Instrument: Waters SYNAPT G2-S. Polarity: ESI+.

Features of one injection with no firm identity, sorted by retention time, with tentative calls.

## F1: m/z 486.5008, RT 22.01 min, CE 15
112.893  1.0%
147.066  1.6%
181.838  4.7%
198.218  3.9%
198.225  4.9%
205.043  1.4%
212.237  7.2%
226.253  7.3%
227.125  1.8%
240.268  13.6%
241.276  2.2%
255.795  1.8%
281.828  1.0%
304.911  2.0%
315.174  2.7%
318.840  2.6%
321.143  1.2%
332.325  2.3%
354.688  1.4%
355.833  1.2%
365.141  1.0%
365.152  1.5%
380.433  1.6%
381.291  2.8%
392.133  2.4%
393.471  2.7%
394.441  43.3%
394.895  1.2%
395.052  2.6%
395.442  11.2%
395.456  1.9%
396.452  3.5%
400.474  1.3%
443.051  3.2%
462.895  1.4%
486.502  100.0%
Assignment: Ion formula probably C34H64N+. A better scan would help confirm this. Confidence 0.71.
Peak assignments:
486.502: C34H64N+ precursor
396.452: C27H58N+ (loss of C7H6)
395.456: C28H59+ (loss of C6H5N)
394.441: C27H56N+ (loss of C7H8)
240.268: C16H34N+
226.253: C15H32N+
212.237: C14H30N+
Candidates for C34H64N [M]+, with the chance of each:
13% benzyl-dimethyl-pentacosylazanium, CCCCCCCCCCCCCCCCCCCCCCCCC[N+](C)(C)Cc1ccccc1
3% benzyl-tri(nonyl)azanium, CCCCCCCCC[N+](CCCCCCCCC)(CCCCCCCCC)Cc1ccccc1
84% none of these

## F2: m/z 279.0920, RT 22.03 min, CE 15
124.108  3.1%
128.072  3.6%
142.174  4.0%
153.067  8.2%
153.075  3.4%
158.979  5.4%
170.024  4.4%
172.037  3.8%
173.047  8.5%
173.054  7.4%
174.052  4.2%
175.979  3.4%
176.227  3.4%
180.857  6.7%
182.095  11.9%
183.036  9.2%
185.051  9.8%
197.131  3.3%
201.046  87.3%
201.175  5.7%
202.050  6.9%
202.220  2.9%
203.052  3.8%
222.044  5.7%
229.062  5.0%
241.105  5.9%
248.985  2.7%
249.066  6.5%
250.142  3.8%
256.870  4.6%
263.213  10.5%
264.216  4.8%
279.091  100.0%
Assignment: Tentatively Triphenylphosphine oxide, O=P(c1ccccc1)(c1ccccc1)c1ccccc1 (C18H15OP, [M+H]+). Likely class: Benzene and substituted derivatives. Confidence 0.62.
Peak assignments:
279.091: C18H16OP+ precursor
201.046: C12H10OP+ (loss of C6H6)
Candidates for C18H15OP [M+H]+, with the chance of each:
62% Triphenylphosphine oxide, O=P(c1ccccc1)(c1ccccc1)c1ccccc1
10% 2-diphenylphosphanylphenol, Oc1ccccc1P(c1ccccc1)c1ccccc1
6% 4-diphenylphosphanylphenol, Oc1ccc(P(c2ccccc2)c2ccccc2)cc1
22% none of these

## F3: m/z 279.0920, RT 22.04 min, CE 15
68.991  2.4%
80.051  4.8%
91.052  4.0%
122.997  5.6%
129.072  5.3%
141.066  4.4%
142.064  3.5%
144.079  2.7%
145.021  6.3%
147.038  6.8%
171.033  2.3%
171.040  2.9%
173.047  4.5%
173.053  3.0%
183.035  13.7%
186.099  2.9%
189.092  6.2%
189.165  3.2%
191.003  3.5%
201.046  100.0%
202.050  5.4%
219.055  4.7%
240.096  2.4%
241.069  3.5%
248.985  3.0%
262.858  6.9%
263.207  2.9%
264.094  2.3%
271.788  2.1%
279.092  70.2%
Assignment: Tentatively Triphenylphosphine oxide, O=P(c1ccccc1)(c1ccccc1)c1ccccc1 (C18H15OP, [M+H]+). Likely class: Benzene and substituted derivatives. A better scan would help confirm this. Confidence 0.58.
Peak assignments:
279.092: C18H16OP+ precursor
201.046: C12H10OP+ (loss of C6H6)
Candidates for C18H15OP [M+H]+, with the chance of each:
58% Triphenylphosphine oxide, O=P(c1ccccc1)(c1ccccc1)c1ccccc1
9% 2-diphenylphosphanylphenol, Oc1ccccc1P(c1ccccc1)c1ccccc1
5% 4-diphenylphosphanylphenol, Oc1ccc(P(c2ccccc2)c2ccccc2)cc1
28% none of these

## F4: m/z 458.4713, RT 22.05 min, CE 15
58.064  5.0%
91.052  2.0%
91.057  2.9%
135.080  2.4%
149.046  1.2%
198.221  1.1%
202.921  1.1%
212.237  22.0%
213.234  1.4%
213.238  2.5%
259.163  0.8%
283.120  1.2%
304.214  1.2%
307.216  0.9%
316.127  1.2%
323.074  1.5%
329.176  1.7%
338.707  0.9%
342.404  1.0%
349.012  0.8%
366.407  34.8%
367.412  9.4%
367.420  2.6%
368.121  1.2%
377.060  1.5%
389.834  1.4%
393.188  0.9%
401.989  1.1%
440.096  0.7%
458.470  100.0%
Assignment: Likely benzyl-didodecyl-methylazanium, CCCCCCCCCCCC[N+](C)(CCCCCCCCCCCC)Cc1ccccc1 or a close isomer (C32H60N, [M]+). Likely class: Benzene and substituted derivatives. Confidence 0.72.
Peak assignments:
458.470: C32H60N+ precursor
366.407: C25H52N+ (loss of C7H8)
212.237: C14H30N+
91.052: C7H7+
58.064: C3H8N+
Candidates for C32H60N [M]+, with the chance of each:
72% benzyl-didodecyl-methylazanium, CCCCCCCCCCCC[N+](C)(CCCCCCCCCCCC)Cc1ccccc1
28% none of these

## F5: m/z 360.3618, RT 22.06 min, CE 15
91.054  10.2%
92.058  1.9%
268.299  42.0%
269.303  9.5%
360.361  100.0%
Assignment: Likely Cetalkonium, CCCCCCCCCCCCCCCC[N+](C)(C)Cc1ccccc1 or a close isomer (C25H46N, [M]+). Likely class: Benzene and substituted derivatives. Confidence 0.80.
Peak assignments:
360.361: C25H46N+ precursor
268.299: C18H38N+ (loss of C7H8)
91.054: C7H7+
Candidates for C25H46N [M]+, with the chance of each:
80% Cetalkonium, CCCCCCCCCCCCCCCC[N+](C)(C)Cc1ccccc1
20% none of these

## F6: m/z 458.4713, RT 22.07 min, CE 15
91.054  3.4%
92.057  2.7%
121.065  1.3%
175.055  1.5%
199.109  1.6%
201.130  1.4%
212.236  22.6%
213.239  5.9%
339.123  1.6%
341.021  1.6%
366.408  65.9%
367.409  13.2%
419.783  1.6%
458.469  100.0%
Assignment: Ion formula probably C32H60N+. A better scan would help confirm this. Confidence 0.72.
Peak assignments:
458.469: C32H60N+ precursor
366.408: C25H52N+ (loss of C7H8)
212.236: C14H30N+
91.054: C7H7+
Candidates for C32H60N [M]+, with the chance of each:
32% benzyl-didodecyl-methylazanium, CCCCCCCCCCCC[N+](C)(CCCCCCCCCCCC)Cc1ccccc1
68% none of these

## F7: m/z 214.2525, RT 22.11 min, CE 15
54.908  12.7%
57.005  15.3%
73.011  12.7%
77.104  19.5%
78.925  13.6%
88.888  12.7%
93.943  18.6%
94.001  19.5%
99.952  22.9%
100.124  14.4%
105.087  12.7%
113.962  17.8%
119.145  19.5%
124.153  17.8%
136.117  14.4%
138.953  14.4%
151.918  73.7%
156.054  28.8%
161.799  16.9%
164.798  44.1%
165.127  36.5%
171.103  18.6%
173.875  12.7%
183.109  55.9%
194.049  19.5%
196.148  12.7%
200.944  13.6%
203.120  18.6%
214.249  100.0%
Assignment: Ion formula probably C14H32N+. Much of the strong signal is not assigned to this ion.

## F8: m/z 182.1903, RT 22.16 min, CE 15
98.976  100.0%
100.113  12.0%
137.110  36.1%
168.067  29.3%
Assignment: Ion formula probably C12H24N+. Much of the strong signal is not assigned to this ion.
